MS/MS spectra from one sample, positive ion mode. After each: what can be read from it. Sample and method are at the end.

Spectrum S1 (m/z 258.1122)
strong (>30%): 131.0490 [C9H7O+]
medium (5-30%): 96.0443 [C5H6NO+] 103.0541 [C8H7+] 163.0752 [C10H11O2+ (C5H5NO lost)]
weak (<5%): 132.0524
ID: Ion formula probably C15H16NO3+. tR 191 s.

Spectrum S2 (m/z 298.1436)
strong (>30%): 153.0180 161.0832 [C10H11NO+•] 192.1019 [C11H14NO2+] 269.1172 [C17H17O3+ (CH3N lost)] 298.1428 [C18H20NO3+ precursor]
medium (5-30%): 69.0332 [C4H5O+] 137.0588 [C8H9O2+] 190.0857 [C11H12NO2+] 207.1400 238.0997
ID: Ion formula probably C18H20NO3+. tR 179 s.

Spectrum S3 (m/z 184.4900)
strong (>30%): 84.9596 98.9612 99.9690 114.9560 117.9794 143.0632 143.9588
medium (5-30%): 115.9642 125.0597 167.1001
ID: Not annotated. tR 214 s.

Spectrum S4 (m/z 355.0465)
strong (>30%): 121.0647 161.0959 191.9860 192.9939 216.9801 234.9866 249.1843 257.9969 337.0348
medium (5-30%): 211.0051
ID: Losses from the precursor: H2O to 337.0348, C6H10O5 to 192.9939. Fragments with one fitting formula: 121.0647 C8H9O+. tR 215 s.

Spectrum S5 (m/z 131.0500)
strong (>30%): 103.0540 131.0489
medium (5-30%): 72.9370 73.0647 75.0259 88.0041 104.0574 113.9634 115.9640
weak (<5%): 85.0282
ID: Losses from the precursor: CO to 103.0540. Fragments with one fitting formula: 103.0540 C8H7+. tR 181 s.

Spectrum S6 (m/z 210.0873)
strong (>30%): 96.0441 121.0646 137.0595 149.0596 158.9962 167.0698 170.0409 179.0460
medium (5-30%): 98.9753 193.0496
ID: Losses from the precursor: CH5N to 179.0460. Fragments with one fitting formula: 121.0646 C8H9O+, 96.0441 C5H6NO+. tR 214 s.

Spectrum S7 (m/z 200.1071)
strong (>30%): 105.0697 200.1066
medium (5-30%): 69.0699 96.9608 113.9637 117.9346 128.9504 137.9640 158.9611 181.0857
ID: Ion formula probably C13H14NO+. tR 183 s.

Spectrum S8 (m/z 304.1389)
strong (>30%): 69.0699 [C5H9+] 107.0489 [C7H7O+] 111.1166 [C8H15+] 133.0645 [C9H9O+] 177.0542 [C10H9O3+]
medium (5-30%): 105.0698 [C8H9+] 137.0596 [C8H9O2+] 161.0594 [C10H9O2+] 209.0806 [C11H13O4+ (C2H9NO3 lost)] 286.2193
ID: Ion formula probably C13H22NO7+. tR 230 s.
Chance of each structure for C13H18O7 [M+NH4]+: COC(=O)C1COC(=O)C2C1C(O)CC2(C)OC(C)=O (0.18) | COC(=O)C1=COC(O)C2C1C(O)CC2(C)OC(C)=O (0.05) | something else (0.77)

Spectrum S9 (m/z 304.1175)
strong (>30%): 69.0698 [C5H9+] 133.0646 [C9H9O+] 151.0389 [C8H7O3+] 153.0181 [C7H5O4+] 181.0492 [C9H9O4+] 209.0802 [C11H13O4+ (C5H5NO lost)]
medium (5-30%): 111.1167 137.0596 [C8H9O2+] 161.0596 [C10H9O2+] 286.2203
ID: Ion formula probably C16H18NO5+. tR 184 s.

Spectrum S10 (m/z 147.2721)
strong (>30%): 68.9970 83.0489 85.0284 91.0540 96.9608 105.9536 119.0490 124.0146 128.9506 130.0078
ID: Unassigned. tR 214 s.

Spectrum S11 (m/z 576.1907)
strong (>30%): 153.0180 [C7H5O4+] 167.0700 [C9H11O3+]
medium (5-30%): 97.0280 [C5H5O2+] 127.0389 [C6H7O3+] 171.0285 [C7H7O5+] 177.0542 [C10H9O3+] 209.0804 [C11H13O4+] 227.0906 [C11H15O5+] 297.0602 [C13H13O8+]
weak (<5%): 149.0597 [C9H9O2+]
ID: Likely formula C24H30O15 ([M+NH4]+, ion C24H34NO15+). tR 176 s.
Chance of each structure for C24H30O15 [M+NH4]+: COc1cc(C(O)C(CO)OC2OC(COC(=O)c3cc(O)c(O)c(O)c3)C(O)C(O)C2O)cc(OC)c1O (in silico) (0.09) | COc1cc(C(O)C(O)CO)cc(OC)c1OC1OC(COC(=O)c2cc(O)c(O)c(O)c2)C(O)C(O)C1O (in silico) (0.03) | something else (0.88)

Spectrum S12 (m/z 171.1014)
strong (>30%): 93.0698 [C7H9+ (C2H6O3 lost)] 107.0854 [C8H11+ (CH2O2 + H2O lost)] 109.0283 [C6H5O2+ (C3H10O lost)] 111.0803 [C7H11O+ (C2H4O2 lost)] 125.0232 127.0388 [C6H7O3+ (C3H8 lost)] 153.0181 157.0131
medium (5-30%): 153.0908 [C9H13O2+ (H2O lost)] 171.1006 [C9H15O3+ precursor]
ID: Likely formula C9H14O3 ([M+H]+, ion C9H15O3+). tR 179 s.

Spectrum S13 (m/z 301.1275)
strong (>30%): 85.0282 [C4H5O2+] 97.0283 [C5H5O2+] 121.0645 [C8H9O+] 159.0801 [C11H11O+] 167.0700 [C9H11O3+] 187.0750 [C12H11O2+] 227.0699
medium (5-30%): 137.0595 [C8H9O2+] 154.0619 [C8H10O3+•] 205.0852 [C12H13O3+ (C2H8O4 lost)]
ID: [M+H]+ of C14H20O7; probably Salidroside, OCC1OC(OCCc2ccc(O)cc2)C(O)C(O)C1O or a near isomer. tR 214 s.
Chance of each structure for C14H20O7 [M+H]+: Salidroside, OCC1OC(OCCc2ccc(O)cc2)C(O)C(O)C1O (0.12) | something else (0.88)

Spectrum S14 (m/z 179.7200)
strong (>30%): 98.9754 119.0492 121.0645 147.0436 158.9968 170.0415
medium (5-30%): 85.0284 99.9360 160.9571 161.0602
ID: Unknown. tR 213 s.

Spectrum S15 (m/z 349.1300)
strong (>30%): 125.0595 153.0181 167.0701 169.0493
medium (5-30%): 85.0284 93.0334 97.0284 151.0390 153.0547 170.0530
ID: Likely metal adduct ion. tR 179 s.

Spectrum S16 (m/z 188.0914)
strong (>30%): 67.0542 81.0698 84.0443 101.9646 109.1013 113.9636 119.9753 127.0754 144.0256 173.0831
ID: Ion formula probably C8H14NO4+. tR 227 s.

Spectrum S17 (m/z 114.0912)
strong (>30%): 114.0912 [C6H12NO+ precursor]
medium (5-30%): 69.0698 [C5H9+ (CH3NO lost)] 79.0541 [C6H7+ (H2O + NH3 lost)] 95.0126 96.0806 [C6H10N+ (H2O lost)]
weak (<5%): 67.0542 [C5H7+ (CH5NO lost)] 69.0335 [C4H5O+ (C2H7N lost)] 72.9370 96.0159 97.0647 [C6H9O+ (NH3 lost)]
ID: Likely formula C6H11NO ([M+H]+, ion C6H12NO+). tR 236 s.
Chance of each structure: Caprolactam, OC1=NCCCCC1 as [M+H]+ (0.24) | Aminocaproic acid, NCCCCCC(=O)O as [M+H-H2O]+ (0.13) | Cyclohexanone oxime, ON=C1CCCCC1 as [M+H]+ (0.05) | something else (0.58)

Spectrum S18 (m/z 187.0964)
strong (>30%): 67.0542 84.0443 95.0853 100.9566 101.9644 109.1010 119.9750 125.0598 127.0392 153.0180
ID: Likely formula C9H14O4 ([M+H]+, ion C9H15O4+). Some main peaks are unassigned, so the spectrum may be mixed. tR 172 s.

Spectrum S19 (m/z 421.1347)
strong (>30%): 153.0183 [C7H5O4+] 181.0489 [C9H9O4+]
medium (5-30%): 75.0260 117.0732 149.0233 [C8H5O3+] 149.0446 [C5H9O5+] 155.0714 167.0335 [C8H7O4+] 167.0698 [C9H11O3+] 401.7219
ID: Likely formula C17H24O12 ([M+H]+, ion C17H25O12+). tR 188 s.
Chance of each structure for C17H24O12 [M+H]+: COC(=O)C1=COC(OC2OC(CO)C(O)C(O)C2O)C(=CCO)C1C(=O)OC (0.05) | COC(=O)C1=COC(OC2OC(CO)C(O)C(O)C2O)C(C2CO2)C1CC(=O)O (0.05) | something else (0.90)

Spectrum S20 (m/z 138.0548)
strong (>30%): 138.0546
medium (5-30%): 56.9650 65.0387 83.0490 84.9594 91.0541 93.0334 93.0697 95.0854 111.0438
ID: The ion is C7H8NO2+. tR 185 s.

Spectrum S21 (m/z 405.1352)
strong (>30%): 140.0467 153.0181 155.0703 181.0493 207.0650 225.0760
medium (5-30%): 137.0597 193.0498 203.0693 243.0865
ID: Fragments with one fitting formula: 155.0703 C8H11O3+, 137.0597 C8H9O2+. tR 169 s.

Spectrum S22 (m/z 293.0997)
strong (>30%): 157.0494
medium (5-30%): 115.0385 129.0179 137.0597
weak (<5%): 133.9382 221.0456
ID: Fragments with one fitting formula: 157.0494 C7H9O4+, 137.0597 C8H9O2+, 129.0179 C5H5O4+, 115.0385 C5H7O3+. tR 199 s.

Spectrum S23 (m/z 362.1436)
strong (>30%): 85.0282 [C4H5O2+] 137.0595 [C8H9O2+]
medium (5-30%): 69.0334 [C4H5O+] 113.0234 [C5H5O3+] 128.0040 153.0182 [C7H5O4+] 165.0552 [C9H9O3+] 167.0694 [C9H11O3+] 181.0498 [C9H9O4+] 228.0997
ID: Likely formula C15H20O9 ([M+NH4]+, ion C15H24NO9+). tR 203 s.

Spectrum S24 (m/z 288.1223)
strong (>30%): 133.0646 [C9H9O+] 161.0595 [C10H9O2+]
medium (5-30%): 96.0443 [C5H6NO+] 105.0698 [C8H9+] 162.0626 193.0858 [C11H13O3+ (C5H5NO lost)]
weak (<5%): 115.0541 [C9H7+] 167.0701
ID: Ion formula probably C16H18NO4+. tR 189 s.

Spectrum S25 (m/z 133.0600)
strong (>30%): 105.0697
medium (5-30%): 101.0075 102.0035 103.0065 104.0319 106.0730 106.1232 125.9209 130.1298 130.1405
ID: No confident match or formula. tR 205 s.

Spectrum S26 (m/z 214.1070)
strong (>30%): 85.0646 [C5H9O+] 130.0498 [C5H8NO3+ (C5H8O lost)] 167.0335
medium (5-30%): 67.0542 [C5H7+] 123.0438 [C7H7O2+ (C3H9NO2 lost)] 151.0387 [C8H7O3+ (C2H9NO lost)] 153.0548 [C8H9O3+ (C2H7NO lost)] 167.0703 [C9H11O3+ (CH5NO lost)] 169.0758 214.1079 [C10H16NO4+ precursor]
ID: Likely formula C10H15NO4 ([M+H]+, ion C10H16NO4+). tR 167 s.

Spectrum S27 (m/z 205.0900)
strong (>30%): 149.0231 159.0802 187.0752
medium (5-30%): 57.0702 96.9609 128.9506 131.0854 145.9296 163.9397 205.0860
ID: Ion formula probably C9H17O3S+. The call may need more than this one scan. Some main peaks are unassigned, so the spectrum may be mixed. tR 222 s.

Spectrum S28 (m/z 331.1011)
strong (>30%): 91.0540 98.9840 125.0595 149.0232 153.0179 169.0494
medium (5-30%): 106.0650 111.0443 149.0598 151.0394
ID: Losses from the precursor: C6H10O5 to 169.0494. Fragments with one fitting formula: 169.0494 C8H9O4+, 125.0595 C7H9O2+, 111.0443 C6H7O2+, 106.0650 C7H8N+, 91.0540 C7H7+. Formula candidates: C13H16N4NaO5+, score 0.08. tR 186 s.

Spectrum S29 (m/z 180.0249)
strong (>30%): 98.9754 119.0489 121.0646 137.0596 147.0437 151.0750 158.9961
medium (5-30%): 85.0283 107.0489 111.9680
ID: Fragments with one fitting formula: 107.0489 C7H7O+, 85.0283 C4H5O2+. tR 212 s.

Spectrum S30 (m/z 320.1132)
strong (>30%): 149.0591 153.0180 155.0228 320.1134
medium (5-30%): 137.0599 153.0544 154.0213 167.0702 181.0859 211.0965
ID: Fragments with one fitting formula: 167.0702 C9H11O3+, 153.0544 C8H9O3+, 137.0599 C8H9O2+. tR 183 s.

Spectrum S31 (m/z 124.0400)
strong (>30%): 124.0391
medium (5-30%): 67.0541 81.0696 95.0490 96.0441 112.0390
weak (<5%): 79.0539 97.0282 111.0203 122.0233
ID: Losses from the precursor: HCN to 97.0282, CO to 96.0441. Fragments with one fitting formula: 97.0282 C5H5O2+, 96.0441 C5H6NO+. tR 196 s.

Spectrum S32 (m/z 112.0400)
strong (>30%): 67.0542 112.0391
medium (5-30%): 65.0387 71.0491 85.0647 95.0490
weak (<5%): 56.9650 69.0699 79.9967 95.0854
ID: Ion formula probably C5H6NO2+. tR 191 s.

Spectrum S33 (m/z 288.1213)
strong (>30%): 133.0646 [C9H9O+] 161.0594 [C10H9O2+] 193.0857 [C11H13O3+ (C5H5NO lost)]
medium (5-30%): 69.0698 [C5H9+] 96.0441 [C5H6NO+] 105.0697 [C8H9+] 119.0855 [C9H11+] 162.0632 167.0700 [C9H11O3+] 194.0894
ID: Ion formula probably C16H18NO4+. tR 225 s.

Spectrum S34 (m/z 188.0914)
strong (>30%): 81.0698 [C6H9+] 83.0491 [C5H7O+] 84.0443 [C4H6NO+] 95.0852 [C7H11+ (CH3NO4 lost)] 101.9643 111.0802 [C7H11O+ (CH3NO3 lost)] 127.0387 [C6H7O3+ (C2H7NO lost)] 127.0752 [C7H11O2+ (CH3NO2 lost)] 153.0182 173.0835
ID: Likely formula C8H13NO4 ([M+H]+, ion C8H14NO4+). tR 171 s.

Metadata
Listed for the study as a whole: Bacteria, Fungi
Mass spectrometer: Q Exactive Plus
Method: reverse phase LC-MS/MS, Q Exactive Plus
Material: wood shavings extract
Study: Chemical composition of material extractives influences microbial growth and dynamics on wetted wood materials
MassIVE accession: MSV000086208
